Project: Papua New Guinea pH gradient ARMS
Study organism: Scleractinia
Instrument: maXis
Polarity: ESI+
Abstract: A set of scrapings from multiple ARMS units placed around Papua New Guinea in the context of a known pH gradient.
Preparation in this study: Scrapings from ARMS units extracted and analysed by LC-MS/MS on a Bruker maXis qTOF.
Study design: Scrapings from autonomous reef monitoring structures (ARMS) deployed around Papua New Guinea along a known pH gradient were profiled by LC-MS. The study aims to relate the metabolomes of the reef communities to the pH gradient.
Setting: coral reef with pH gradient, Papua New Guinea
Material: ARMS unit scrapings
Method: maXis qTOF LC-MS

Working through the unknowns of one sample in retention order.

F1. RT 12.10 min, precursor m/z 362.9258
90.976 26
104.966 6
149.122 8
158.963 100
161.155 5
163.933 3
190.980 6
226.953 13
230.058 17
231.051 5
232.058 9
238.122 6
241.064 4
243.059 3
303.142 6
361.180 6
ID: Reads as inorganic or metal-containing ion. (p = 0.80)

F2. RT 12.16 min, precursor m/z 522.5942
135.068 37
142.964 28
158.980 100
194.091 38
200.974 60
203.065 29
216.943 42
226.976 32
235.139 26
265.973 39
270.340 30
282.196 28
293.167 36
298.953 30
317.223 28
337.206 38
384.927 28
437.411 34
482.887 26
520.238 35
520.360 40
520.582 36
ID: Ion formula probably C36H76N+. A better scan would help confirm this. Much of the strong signal is not assigned to this ion.

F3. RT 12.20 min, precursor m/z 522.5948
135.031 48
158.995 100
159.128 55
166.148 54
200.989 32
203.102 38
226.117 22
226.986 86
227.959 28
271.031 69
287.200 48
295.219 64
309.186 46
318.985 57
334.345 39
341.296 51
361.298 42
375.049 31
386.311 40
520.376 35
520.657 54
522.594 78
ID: Ion formula probably C36H76N+. A better scan would help confirm this.

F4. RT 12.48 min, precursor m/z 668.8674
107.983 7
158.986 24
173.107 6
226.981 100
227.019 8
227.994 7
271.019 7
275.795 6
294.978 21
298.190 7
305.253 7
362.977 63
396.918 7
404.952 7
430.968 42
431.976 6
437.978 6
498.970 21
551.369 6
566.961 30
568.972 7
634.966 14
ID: Reads as inorganic or metal-containing ion. A better scan would help confirm this. (p = 0.70)

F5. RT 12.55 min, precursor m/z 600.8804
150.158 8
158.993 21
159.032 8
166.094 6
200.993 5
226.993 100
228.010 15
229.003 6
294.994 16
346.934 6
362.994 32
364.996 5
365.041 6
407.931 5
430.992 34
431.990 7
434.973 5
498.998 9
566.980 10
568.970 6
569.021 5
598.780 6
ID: Reads as inorganic or metal-containing ion. A better scan would help confirm this. (p = 0.74)

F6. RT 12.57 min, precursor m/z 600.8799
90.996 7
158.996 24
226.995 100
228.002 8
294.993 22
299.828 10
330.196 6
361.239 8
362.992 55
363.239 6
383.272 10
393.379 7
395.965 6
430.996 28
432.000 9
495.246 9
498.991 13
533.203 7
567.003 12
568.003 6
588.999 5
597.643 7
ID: Reads as inorganic or metal-containing ion. A better scan would help confirm this. (p = 0.73)

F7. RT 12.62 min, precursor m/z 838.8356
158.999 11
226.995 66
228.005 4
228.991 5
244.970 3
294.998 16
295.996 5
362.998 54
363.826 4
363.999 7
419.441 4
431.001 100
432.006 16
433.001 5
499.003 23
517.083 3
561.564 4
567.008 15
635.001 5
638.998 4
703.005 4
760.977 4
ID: Reads as salt cluster ion (C12H12O24Na13+). A better scan would help confirm this. (p = 0.69)

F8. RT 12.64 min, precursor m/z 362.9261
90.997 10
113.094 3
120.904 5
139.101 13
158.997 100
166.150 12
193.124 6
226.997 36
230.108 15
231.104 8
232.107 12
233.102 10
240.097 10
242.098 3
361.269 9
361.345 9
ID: Reads as inorganic or metal-containing ion. A better scan would help confirm this. (p = 0.74)

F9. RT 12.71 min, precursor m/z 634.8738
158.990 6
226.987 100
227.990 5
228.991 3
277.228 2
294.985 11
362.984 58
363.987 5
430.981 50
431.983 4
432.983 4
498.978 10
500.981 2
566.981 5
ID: Reads as inorganic or metal-containing ion. A better scan would help confirm this. (p = 0.78)

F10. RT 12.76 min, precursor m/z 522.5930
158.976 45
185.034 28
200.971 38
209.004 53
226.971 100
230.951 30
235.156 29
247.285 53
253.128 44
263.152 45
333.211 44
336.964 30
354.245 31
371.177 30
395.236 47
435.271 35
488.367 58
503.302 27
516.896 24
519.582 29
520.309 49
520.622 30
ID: Ion formula probably C36H76N+. A better scan would help confirm this.

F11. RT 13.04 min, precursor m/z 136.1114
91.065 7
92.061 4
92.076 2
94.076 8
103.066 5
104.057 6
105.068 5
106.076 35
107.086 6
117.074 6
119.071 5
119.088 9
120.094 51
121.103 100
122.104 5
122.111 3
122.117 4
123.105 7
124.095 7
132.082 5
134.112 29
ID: Ion formula probably C9H14N+. A better scan would help confirm this. Much of the strong signal is not assigned to this ion.

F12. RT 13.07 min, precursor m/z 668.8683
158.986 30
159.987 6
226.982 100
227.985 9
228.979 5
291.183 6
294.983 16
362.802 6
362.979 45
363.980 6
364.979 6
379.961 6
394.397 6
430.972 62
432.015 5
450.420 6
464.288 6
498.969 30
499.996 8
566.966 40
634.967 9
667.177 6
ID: Reads as inorganic or metal-containing ion. A better scan would help confirm this. (p = 0.53)

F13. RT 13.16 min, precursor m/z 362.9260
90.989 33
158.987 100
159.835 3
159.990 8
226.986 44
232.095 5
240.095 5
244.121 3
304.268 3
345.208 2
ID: Reads as inorganic or metal-containing ion. A better scan would help confirm this. (p = 0.63)
